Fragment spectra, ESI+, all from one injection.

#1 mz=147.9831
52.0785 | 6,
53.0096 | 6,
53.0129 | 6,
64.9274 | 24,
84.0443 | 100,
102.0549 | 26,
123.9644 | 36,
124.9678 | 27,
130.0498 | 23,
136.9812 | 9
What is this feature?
Reads as inorganic or metal-containing ion. This scan alone may not settle the call. tR 1.0 min.

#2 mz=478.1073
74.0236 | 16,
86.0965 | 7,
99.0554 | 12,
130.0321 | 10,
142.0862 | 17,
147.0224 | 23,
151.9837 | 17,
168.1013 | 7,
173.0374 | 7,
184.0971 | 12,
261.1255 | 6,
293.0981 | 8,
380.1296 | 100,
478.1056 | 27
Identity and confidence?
Mass differences fit H3PO4 to 380.1296. By mass alone: 142.0862 C7H12NO2+, 99.0554 C4H7N2O+, 86.0965 C5H12N+, 74.0236 C2H4NO2+. tR 1.1 min.

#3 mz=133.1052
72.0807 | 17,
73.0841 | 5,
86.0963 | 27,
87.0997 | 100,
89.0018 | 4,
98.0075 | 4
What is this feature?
Composition C6H14NO2+; not identified further. What was isolated is the M+1 isotope of that ion. tR 1.2 min.

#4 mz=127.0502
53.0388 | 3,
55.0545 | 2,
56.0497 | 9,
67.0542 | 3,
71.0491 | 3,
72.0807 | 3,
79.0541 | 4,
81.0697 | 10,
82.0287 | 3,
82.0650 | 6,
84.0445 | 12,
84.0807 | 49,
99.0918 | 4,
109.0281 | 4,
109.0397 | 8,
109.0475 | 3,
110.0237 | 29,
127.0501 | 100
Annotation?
Composition C5H7N2O2+; not identified further. tR 1.3 min.

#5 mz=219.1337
60.0445 | 100 [C2H6NO+],
61.9121 | 5,
86.0964 | 67 [C5H12N+],
91.0681 | 6,
103.9667 | 5,
113.9637 | 13,
131.9740 | 10,
132.1017 | 46 [C6H14NO2+ (C3H5NO2 lost)],
141.9590 | 7,
159.9691 | 11,
173.1284 | 23 [C8H17N2O2+ (CH2O2 lost)],
219.1342 | 17 [C9H19N2O4+ precursor]
Annotation?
Likely Serylleucine, CC(C)CC(NC(=O)C(N)CO)C(=O)O or a close isomer (C9H18N2O4, [M+H]+). tR 1.7 min.
Ranked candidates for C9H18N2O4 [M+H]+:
- Serylleucine, CC(C)CC(NC(=O)C(N)CO)C(=O)O (48%)
- Ser-Ile, CCC(C)C(NC(=O)C(N)CO)C(=O)O (9%)
- none of these (43%)

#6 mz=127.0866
53.0388 | 7 [C4H5+ (C2H6N2O lost)],
56.0497 | 11 [C3H6N+ (C3H5NO lost)],
56.9991 | 5,
57.0700 | 10 [C4H9+ (C2H2N2O lost)],
62.9016 | 5,
67.0543 | 9 [C5H7+ (CH4N2O lost)],
71.0494 | 9 [C4H7O+ (C2H4N2 lost)],
79.0540 | 10,
81.0333 | 18 [C5H5O+ (CH6N2 lost)],
81.0697 | 34,
81.9887 | 6,
82.0285 | 7 [C4H4NO+ (C2H7N lost)],
82.0650 | 26 [C5H8N+ (CH3NO lost)],
84.0806 | 100 [C5H10N+ (HNCO lost)],
99.0801 | 9,
99.0911 | 11 [C5H11N2+ (CO lost)],
109.0223 | 5,
109.0284 | 37,
109.0479 | 10,
109.0645 | 8,
110.0243 | 7,
127.0864 | 95 [C6H11N2O+ precursor]
Identity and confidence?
Likely formula C6H10N2O ([M+H]+, ion C6H11N2O+). tR 1.9 min.
Ranked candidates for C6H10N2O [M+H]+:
- C=CC1NC(=O)NC1C (in silico) (11%)
- 5,6-dimethyl-3,4-dihydro-1H-pyrimidin-2-one, CC1=C(C)NC(=O)NC1 (7%)
- 4-ethyl-5,6-dihydro-1H-pyrimidin-2-one, CCC1=NC(=O)NCC1 (5%)
- 3,3a,4,5,6,6a-hexahydro-1H-cyclopenta[d]imidazol-2-one, O=C1NC2CCCC2N1 (5%)
- none of these (72%)

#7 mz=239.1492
51.9176 | 6,
89.0597 | 100 [C4H9O2+ from *CCOCCO],
133.0859 | 49 [C6H13O3+ from *CCOCCOCCO],
239.1485 | 20 [C10H23O6+ precursor]
What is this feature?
[M+H]+ of C10H22O6, probably pentaethylene glycol, OCCOCCOCCOCCOCCO. Likely class: Organooxygen compounds. This scan alone may not settle the call. tR 3.2 min.
Ranked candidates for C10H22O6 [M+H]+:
- pentaethylene glycol, OCCOCCOCCOCCOCCO (79%)
- none of these (21%)

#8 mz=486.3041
70.0651 | 100 [C4H8N+],
72.0808 | 6 [C4H10N+],
74.0597 | 6 [C3H8NO+],
84.0805 | 9 [C5H10N+],
86.0964 | 9 [C5H12N+],
105.9081 | 5,
112.0868 | 11 [C5H10N3+],
115.0092 | 5,
192.1132 | 6 [C10H14N3O+],
445.0567 | 6,
450.1906 | 7,
486.3034 | 52 [C21H40N7O6+ precursor]
What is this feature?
Likely formula C21H39N7O6 ([M+H]+, ion C21H40N7O6+). This scan alone may not settle the call. tR 3.3 min.
Ranked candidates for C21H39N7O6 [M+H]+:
- CCC(C)C(NC(=O)C(NC(=O)C1CCCN1C(=O)C(N)CCCNC(=N)N)C(C)O)C(=O)O (in silico) (7%)
- CC(C)CC(NC(=O)C(NC(=O)C1CCCN1C(=O)C(N)CCCNC(=N)N)C(C)O)C(=O)O (in silico) (5%)
- none of these (88%)

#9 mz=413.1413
70.0651 | 18 [C4H8N+],
72.0806 | 8 [C4H10N+],
84.0807 | 6 [C5H10N+],
85.0936 | 4,
86.0964 | 6 [C5H12N+],
94.1065 | 5,
120.0656 | 9 [C4H10NO3+ from *NC(C(=O)O)C(C)O],
129.1021 | 7 [C6H13N2O+],
136.0617 | 100 [C5H6N5+ protonated adenine],
153.1615 | 5,
162.0410 | 66 [C6H4N5O+],
281.0987 | 59 [C10H13N6O4+ from *n1cnc2c(NC(=O)NC(C(=O)O)C(C)O)ncnc21]
Annotation?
[M+H]+ of C15H20N6O8, probably N6-Threonylcarbamoyladenosine, CC(O)C(NC(=O)Nc1ncnc2c1ncn2C1OC(CO)C(O)C1O)C(=O)O. tR 3.3 min.
Ranked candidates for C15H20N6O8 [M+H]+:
- N6-Threonylcarbamoyladenosine, CC(O)C(NC(=O)Nc1ncnc2c1ncn2C1OC(CO)C(O)C1O)C(=O)O (74%)
- none of these (26%)

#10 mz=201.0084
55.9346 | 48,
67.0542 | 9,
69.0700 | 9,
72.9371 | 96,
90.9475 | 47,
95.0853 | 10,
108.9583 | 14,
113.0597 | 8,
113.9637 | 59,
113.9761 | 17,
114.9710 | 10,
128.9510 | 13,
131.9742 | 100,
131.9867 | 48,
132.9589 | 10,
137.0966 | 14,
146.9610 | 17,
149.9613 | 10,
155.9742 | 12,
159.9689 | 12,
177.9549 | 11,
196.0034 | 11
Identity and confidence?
Reads as inorganic or metal-containing ion. tR 3.4 min.

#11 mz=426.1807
70.0651 | 10 [C4H8N+],
72.0807 | 5 [C4H10N+],
83.0602 | 4 [C4H7N2+],
84.0443 | 10 [C4H6NO+],
84.0805 | 5 [C5H10N+],
86.0963 | 10 [C5H12N+],
93.0447 | 4 [C5H5N2+],
104.0529 | 5 [C4H10NS+],
110.0712 | 100 [C5H8N3+],
130.0500 | 8 [C5H8NO3+],
147.0764 | 7 [C5H11N2O3+],
156.0769 | 6 [C6H10N3O2+],
231.1242 | 4 [C12H15N4O+],
311.1164 | 13 [C13H19N4O3S+],
426.1797 | 10 [C18H28N5O5S+ precursor]
Which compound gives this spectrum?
Likely formula C18H27N5O5S ([M+H]+, ion C18H28N5O5S+). This scan alone may not settle the call. tR 3.5 min.
Ranked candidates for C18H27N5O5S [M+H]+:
- CSCCC(NC(C)=O)C(=O)NC(Cc1cnc[nH]1)C(=O)N1CCCC1C(=O)O (in silico) (18%)
- none of these (82%)

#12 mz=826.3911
56.0499 | 5 [C3H6N+],
70.0651 | 100 [C4H8N+],
84.0446 | 20 [C4H6NO+],
102.0548 | 76 [C4H8NO2+],
112.0396 | 23 [C5H6NO2+],
130.0500 | 24 [C5H8NO3+],
141.1022 | 34 [C7H13N2O+],
169.0969 | 54 [C8H13N2O2+],
187.1076 | 28 [C8H15N2O3+],
199.0723 | 16 [C9H7N6+],
212.2705 | 5,
240.1333 | 35 [C11H18N3O3+],
241.0812 | 57 [C10H13N2O5+],
259.0917 | 35 [C10H15N2O6+],
330.1291 | 46 [C13H20N3O7+],
355.3325 | 5 [C21H43N2O2+],
379.1783 | 5 [C9H27N6O10+],
401.1652 | 44,
426.2350 | 18,
506.1626 | 6,
569.2532 | 12,
649.5634 | 6
What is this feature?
Likely formula C35H55N9O14 ([M+H]+, ion C35H56N9O14+). tR 3.6 min.
Ranked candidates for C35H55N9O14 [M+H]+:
- CC(=O)NC(CO)C(=O)NC(CCC(=O)O)C(=O)NC(C)C(=O)NC(C)C(=O)N1CCCC1C(=O)NC(C)C(=O)NC(C)C(=O)N1CCCC1C(=O)NC(C)C(=O)O (in silico) (21%)
- none of these (79%)

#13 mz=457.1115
53.0388 | 7 [C4H5+],
57.0336 | 8 [C3H5O+],
59.0495 | 8 [C3H7O+],
69.0335 | 14 [C4H5O+],
70.0650 | 29 [C4H8N+],
71.0492 | 10 [C4H7O+],
81.0334 | 19 [C5H5O+],
84.0807 | 12 [C5H10N+],
98.9841 | 16 [H4O4P+],
99.0440 | 11 [C5H7O2+],
117.0546 | 9 [C5H9O3+],
129.1022 | 11 [C6H13N2O+],
172.0858 | 33 [C10H10N3+],
175.0855 | 8 [C10H11N2O+],
216.0768 | 17 [C11H10N3O2+],
243.0872 | 56 [C12H11N4O2+ from *n1c2nc(=O)nc(O)c-2nc2cc(C)c(C)cc21],
341.1233 | 14,
359.1336 | 25 [C17H19N4O5+ from *CC(O)C(O)C(O)Cn1c2nc(=O)nc(O)c-2nc2cc(C)c(C)cc21],
396.0925 | 8,
414.1023 | 9,
439.1003 | 100 [C17H20N4O8P+ (H2O lost)],
457.1127 | 40 [C17H22N4O9P+ precursor]
What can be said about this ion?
[M+H]+ of C17H21N4O9P, probably flavin mononucleotide, Cc1cc2nc3c(O)nc(=O)nc-3n(CC(O)C(O)C(O)COP(=O)(O)O)c2cc1C. tR 3.6 min.
Ranked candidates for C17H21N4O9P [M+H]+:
- flavin mononucleotide, Cc1cc2nc3c(O)nc(=O)nc-3n(CC(O)C(O)C(O)COP(=O)(O)O)c2cc1C (88%)
- Cc1cc2nc3c(=O)[nH]c(=O)nc-3n(CC(O)C(OP(=O)(O)O)C(O)CO)c2cc1C (4%)
- none of these (8%)

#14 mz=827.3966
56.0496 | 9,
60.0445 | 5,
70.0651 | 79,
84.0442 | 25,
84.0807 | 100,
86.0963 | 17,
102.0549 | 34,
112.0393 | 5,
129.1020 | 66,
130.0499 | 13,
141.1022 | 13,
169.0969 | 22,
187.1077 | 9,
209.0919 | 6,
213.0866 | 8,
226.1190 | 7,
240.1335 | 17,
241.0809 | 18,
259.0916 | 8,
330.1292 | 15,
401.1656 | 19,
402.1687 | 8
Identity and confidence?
Likely formula C35H55N9O14 ([M+H]+, ion C35H56N9O14+). What was isolated is the M+1 isotope of that ion. tR 3.6 min.

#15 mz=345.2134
55.0545 | 11 [C4H7+],
72.0808 | 100 [C4H10N+],
86.0963 | 12 [C5H12N+],
87.0552 | 10 [C3H7N2O+],
89.0596 | 10 [C4H9O2+],
97.0302 | 4,
98.0242 | 5 [C4H4NO2+],
133.0857 | 9 [C6H13O3+],
141.1025 | 12 [C7H13N2O+],
166.0862 | 5 [C9H12NO2+],
169.0974 | 15 [C8H13N2O2+],
171.1086 | 6,
186.1237 | 8 [C8H16N3O2+],
200.1387 | 7 [C9H18N3O2+],
212.0929 | 6,
214.1185 | 38 [C9H16N3O3+],
246.1455 | 11 [C10H20N3O4+ (C5H9NO lost)]
What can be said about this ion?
Likely formula C15H28N4O5 ([M+H]+, ion C15H29N4O5+). This scan alone may not settle the call. tR 3.7 min.
Ranked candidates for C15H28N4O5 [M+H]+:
- Val-Asn-Ile, CCC(C)C(NC(=O)C(CC(N)=O)NC(=O)C(N)C(C)C)C(=O)O (14%)
- Val-Asn-Leu, CC(C)CC(NC(=O)C(CC(N)=O)NC(=O)C(N)C(C)C)C(=O)O (12%)
- none of these (74%)

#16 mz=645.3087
56.0496 | 6 [C3H6N+],
60.0445 | 12 [C2H6NO+],
70.0651 | 100 [C4H8N+],
84.0443 | 28 [C4H6NO+],
84.0805 | 11 [C5H10N+],
86.0965 | 5 [C5H12N+],
102.0548 | 58 [C4H8NO2+],
112.0391 | 11 [C5H6NO2+],
130.0498 | 14 [C5H8NO3+],
150.0545 | 7 [C8H8NO2+],
167.0809 | 10 [C8H11N2O2+],
195.0762 | 19 [C9H11N2O3+],
213.0867 | 14 [C9H13N2O4+],
215.1389 | 51 [C10H19N2O3+],
241.0825 | 11,
246.1407 | 6,
342.1297 | 31 [C14H20N3O7+],
360.1397 | 12 [C14H22N3O8+],
408.7967 | 5,
413.1644 | 40 [C16H29O12+],
431.1800 | 6,
486.9226 | 6
Annotation?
Likely formula C27H44N6O12 ([M+H]+, ion C27H45N6O12+). Likely class: Polypeptides. tR 3.7 min.

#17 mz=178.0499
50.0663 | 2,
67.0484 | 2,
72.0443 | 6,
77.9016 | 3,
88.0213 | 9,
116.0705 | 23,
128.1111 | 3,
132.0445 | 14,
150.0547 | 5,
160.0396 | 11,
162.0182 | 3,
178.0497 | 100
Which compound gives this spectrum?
Likely formula C9H7NO3 ([M+H]+, ion C9H8NO3+). tR 3.8 min.

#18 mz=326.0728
59.9904 | 9 [CH2NS+],
85.0284 | 5 [C4H5O2+],
88.0215 | 30 [C3H6NS+],
116.0527 | 50 [C5H10NS+ from *C(=S)N(CC)CC],
150.0405 | 100 [C5H12NS2+ from *SC(=S)N(CC)CC]
What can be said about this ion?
[M+H]+ of C11H19NO6S2, probably CCN(CC)C(=S)SC1OC(C(=O)O)C(O)C(O)C1O. tR 4.0 min.
Ranked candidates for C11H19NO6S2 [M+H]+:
- CCN(CC)C(=S)SC1OC(C(=O)O)C(O)C(O)C1O (78%)
- none of these (22%)

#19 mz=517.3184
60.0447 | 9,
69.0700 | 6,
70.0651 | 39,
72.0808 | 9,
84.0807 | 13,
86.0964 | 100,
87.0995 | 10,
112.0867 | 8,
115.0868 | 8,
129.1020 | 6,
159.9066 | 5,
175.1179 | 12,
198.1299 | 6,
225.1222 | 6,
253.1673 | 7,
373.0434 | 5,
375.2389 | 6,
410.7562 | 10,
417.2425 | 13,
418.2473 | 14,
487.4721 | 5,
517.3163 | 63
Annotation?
Ion formula probably C22H42N7O7+. What was isolated is the M+1 isotope of that ion. tR 4.0 min.

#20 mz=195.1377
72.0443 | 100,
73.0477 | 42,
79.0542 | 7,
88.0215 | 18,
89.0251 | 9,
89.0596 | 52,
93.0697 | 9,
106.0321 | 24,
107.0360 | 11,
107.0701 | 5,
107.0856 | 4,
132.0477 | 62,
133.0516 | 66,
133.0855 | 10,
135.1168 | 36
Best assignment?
Composition C12H19O2+; not identified further. Possibly formed in the source. Much of the strong signal is not assigned to this ion. tR 4.1 min.

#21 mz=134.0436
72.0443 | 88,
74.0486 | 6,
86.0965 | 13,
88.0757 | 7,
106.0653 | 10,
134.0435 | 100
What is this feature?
By mass alone: 72.0443 C3H6NO+. tR 4.1 min.

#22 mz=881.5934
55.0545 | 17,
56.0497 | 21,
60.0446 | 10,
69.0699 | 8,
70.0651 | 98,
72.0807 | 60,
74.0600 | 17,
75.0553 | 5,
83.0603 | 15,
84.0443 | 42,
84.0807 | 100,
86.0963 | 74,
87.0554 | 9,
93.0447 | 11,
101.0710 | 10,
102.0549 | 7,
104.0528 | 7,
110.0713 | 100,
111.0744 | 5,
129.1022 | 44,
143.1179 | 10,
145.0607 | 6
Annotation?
By mass alone: 145.0607 C5H9N2O3+, 143.1179 C7H15N2O+, 129.1022 C6H13N2O+, 110.0713 C5H8N3+, 102.0549 C4H8NO2+, 101.0710 C4H9N2O+, 93.0447 C5H5N2+, 87.0554 C3H7N2O+, 86.0963 C5H12N+, 84.0807 C5H10N+, 84.0443 C4H6NO+, 83.0603 C4H7N2+, 75.0553 C2H7N2O+, 74.0600 C3H8NO+, 72.0807 C4H10N+, 70.0651 C4H8N+, 69.0699 C5H9+, 60.0446 C2H6NO+, 56.0497 C3H6N+, 55.0545 C4H7+. Commonly read as 110.0713 (histidine immonium), 86.0963 (leucine or isoleucine immonium), 84.0807 (lysine or pipecolate immonium), though other structures fit. tR 4.1 min.

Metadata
Sample origin: Mus musculus
Instrument: Q Exactive
Preparation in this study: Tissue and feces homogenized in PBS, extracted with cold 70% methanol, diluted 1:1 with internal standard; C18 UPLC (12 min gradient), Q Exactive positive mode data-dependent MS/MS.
Sample metadata: extract: 70% methanol; genotype: Baat knockout; material: cecum
Dataset: BAAT knockout mouse metabolome
